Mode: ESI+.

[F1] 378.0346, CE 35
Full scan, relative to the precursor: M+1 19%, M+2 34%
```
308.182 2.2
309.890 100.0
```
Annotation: Likely inorganic or metal-containing ion. A better scan would help confirm this. Estimated probability 0.78. It comes off at 11.6 min.

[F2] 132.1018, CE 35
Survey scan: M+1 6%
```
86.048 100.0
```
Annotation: Ion formula probably C6H14NO2+. A better scan would help confirm this. Much of the strong signal is not assigned to this ion. It comes off at 11.8 min.

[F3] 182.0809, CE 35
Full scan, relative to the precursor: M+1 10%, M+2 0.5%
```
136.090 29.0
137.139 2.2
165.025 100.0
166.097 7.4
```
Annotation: Ion formula probably C9H12NO3+. A better scan would help confirm this. Much of the strong signal is not assigned to this ion. It comes off at 12.1 min.

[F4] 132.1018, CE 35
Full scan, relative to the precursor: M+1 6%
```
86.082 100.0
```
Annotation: Composition C6H14NO2+; not identified further. A better scan would help confirm this. Much of the strong signal is not assigned to this ion. It comes off at 12.0 min.

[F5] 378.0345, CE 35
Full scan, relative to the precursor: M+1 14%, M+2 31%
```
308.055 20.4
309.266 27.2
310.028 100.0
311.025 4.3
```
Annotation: Likely inorganic or metal-containing ion. A better scan would help confirm this. Estimated probability 0.78. It comes off at 11.8 min.

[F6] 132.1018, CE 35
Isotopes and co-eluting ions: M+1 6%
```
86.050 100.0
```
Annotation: Composition C6H14NO2+; not identified further. Much of the strong signal is not assigned to this ion. It comes off at 11.6 min.

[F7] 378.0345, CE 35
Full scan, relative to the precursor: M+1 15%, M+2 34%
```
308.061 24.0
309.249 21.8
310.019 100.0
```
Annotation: Likely inorganic or metal-containing ion. A better scan would help confirm this. Estimated probability 0.78. It comes off at 11.3 min.

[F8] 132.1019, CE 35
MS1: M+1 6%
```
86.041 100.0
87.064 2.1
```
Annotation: Ion formula probably C6H14NO2+. A better scan would help confirm this. Much of the strong signal is not assigned to this ion. It comes off at 11.6 min.

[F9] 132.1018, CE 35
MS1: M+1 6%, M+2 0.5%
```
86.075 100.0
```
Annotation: Ion formula probably C6H14NO2+. Much of the strong signal is not assigned to this ion. It comes off at 11.8 min.

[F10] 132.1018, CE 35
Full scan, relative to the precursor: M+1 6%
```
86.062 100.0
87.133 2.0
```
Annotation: Composition C6H14NO2+; not identified further. A better scan would help confirm this. Much of the strong signal is not assigned to this ion. It comes off at 12.2 min.

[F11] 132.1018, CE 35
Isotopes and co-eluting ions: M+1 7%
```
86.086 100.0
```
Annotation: Composition C6H14NO2+; not identified further. A better scan would help confirm this. Much of the strong signal is not assigned to this ion. It comes off at 11.7 min.

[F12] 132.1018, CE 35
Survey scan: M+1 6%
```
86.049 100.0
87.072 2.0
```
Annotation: Ion formula probably C6H14NO2+. Much of the strong signal is not assigned to this ion. It comes off at 12.1 min.

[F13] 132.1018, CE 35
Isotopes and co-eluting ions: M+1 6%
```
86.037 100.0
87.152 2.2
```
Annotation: Composition C6H14NO2+; not identified further. A better scan would help confirm this. Estimated probability 0.97. It comes off at 12.1 min.

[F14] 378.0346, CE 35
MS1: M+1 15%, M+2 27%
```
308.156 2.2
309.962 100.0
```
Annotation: Likely inorganic or metal-containing ion. A better scan would help confirm this. Estimated probability 0.78. It comes off at 11.7 min.

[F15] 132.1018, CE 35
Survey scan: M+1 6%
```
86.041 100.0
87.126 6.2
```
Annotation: Composition C6H14NO2+; not identified further. A better scan would help confirm this. Much of the strong signal is not assigned to this ion. It comes off at 12.2 min.

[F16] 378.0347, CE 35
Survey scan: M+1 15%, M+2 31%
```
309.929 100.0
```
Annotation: Likely inorganic or metal-containing ion. A better scan would help confirm this. Estimated probability 0.78. It comes off at 11.7 min.

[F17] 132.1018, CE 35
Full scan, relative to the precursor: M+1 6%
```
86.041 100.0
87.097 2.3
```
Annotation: Composition C6H14NO2+; not identified further. Much of the strong signal is not assigned to this ion. It comes off at 12.1 min.

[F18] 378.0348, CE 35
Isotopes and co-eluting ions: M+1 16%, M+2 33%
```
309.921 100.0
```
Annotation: Likely inorganic or metal-containing ion. A better scan would help confirm this. Estimated probability 0.78. It comes off at 11.7 min.

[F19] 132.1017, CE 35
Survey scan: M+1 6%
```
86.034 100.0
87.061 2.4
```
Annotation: Ion formula probably C6H14NO2+. A better scan would help confirm this. Much of the strong signal is not assigned to this ion. It comes off at 11.8 min.

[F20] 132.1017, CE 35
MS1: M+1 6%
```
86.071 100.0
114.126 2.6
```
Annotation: Ion formula probably C6H14NO2+. Much of the strong signal is not assigned to this ion. It comes off at 11.4 min.

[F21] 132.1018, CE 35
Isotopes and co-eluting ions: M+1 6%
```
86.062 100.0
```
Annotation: Composition C6H14NO2+; not identified further. A better scan would help confirm this. Much of the strong signal is not assigned to this ion. It comes off at 11.6 min.

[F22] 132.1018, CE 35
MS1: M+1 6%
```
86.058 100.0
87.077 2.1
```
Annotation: Composition C6H14NO2+; not identified further. Much of the strong signal is not assigned to this ion. It comes off at 12.2 min.

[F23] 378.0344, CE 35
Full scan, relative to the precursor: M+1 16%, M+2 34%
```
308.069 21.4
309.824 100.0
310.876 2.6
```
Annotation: Likely inorganic or metal-containing ion. A better scan would help confirm this. Estimated probability 0.78. It comes off at 11.4 min.

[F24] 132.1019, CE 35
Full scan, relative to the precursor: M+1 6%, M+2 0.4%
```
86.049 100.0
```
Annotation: Ion formula probably C6H14NO2+. A better scan would help confirm this. Much of the strong signal is not assigned to this ion. It comes off at 11.6 min.

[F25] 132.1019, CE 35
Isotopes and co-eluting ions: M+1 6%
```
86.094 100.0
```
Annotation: Composition C6H14NO2+; not identified further. A better scan would help confirm this. It comes off at 11.7 min.

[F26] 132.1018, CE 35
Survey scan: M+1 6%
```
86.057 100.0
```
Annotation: Ion formula probably C6H14NO2+. Much of the strong signal is not assigned to this ion. It comes off at 11.5 min.

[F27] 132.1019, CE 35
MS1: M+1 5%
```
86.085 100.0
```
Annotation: Composition C6H14NO2+; not identified further. A better scan would help confirm this. Much of the strong signal is not assigned to this ion. It comes off at 12.0 min.

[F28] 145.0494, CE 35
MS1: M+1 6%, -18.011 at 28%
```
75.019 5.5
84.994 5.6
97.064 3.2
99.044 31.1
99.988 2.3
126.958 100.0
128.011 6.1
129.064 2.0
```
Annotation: Ion formula probably C6H9O4+. Much of the strong signal is not assigned to this ion. It comes off at 11.5 min.

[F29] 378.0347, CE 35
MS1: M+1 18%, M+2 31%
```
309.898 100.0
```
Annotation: Likely inorganic or metal-containing ion. A better scan would help confirm this. Estimated probability 0.78. It comes off at 11.6 min.

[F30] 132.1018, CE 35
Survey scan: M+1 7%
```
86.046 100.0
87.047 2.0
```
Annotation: Composition C6H14NO2+; not identified further. Much of the strong signal is not assigned to this ion. It comes off at 11.7 min.

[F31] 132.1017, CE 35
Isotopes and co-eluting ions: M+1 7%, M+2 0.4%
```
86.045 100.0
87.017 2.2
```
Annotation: Ion formula probably C6H14NO2+. Much of the strong signal is not assigned to this ion. It comes off at 11.4 min.

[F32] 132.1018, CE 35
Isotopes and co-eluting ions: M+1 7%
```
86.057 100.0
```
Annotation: Composition C6H14NO2+; not identified further. A better scan would help confirm this. Much of the strong signal is not assigned to this ion. It comes off at 11.5 min.

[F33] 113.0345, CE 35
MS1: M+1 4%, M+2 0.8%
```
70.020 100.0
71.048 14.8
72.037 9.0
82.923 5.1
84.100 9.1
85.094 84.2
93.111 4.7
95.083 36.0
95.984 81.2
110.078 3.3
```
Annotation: Ion formula probably C4H5N2O2+. A better scan would help confirm this. Much of the strong signal is not assigned to this ion. It comes off at 11.6 min.

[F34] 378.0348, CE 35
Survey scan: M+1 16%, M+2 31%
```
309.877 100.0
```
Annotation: Likely inorganic or metal-containing ion. A better scan would help confirm this. Estimated probability 0.78. It comes off at 11.6 min.

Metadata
Listed for the study as a whole: Jatropha curcas, blank sample
MS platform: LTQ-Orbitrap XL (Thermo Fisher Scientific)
Sample: tissue: fruit; organism: Jatropha curcas; isolate: KDRI2022_SE15_JC0002; dev stage: stage 2
Project: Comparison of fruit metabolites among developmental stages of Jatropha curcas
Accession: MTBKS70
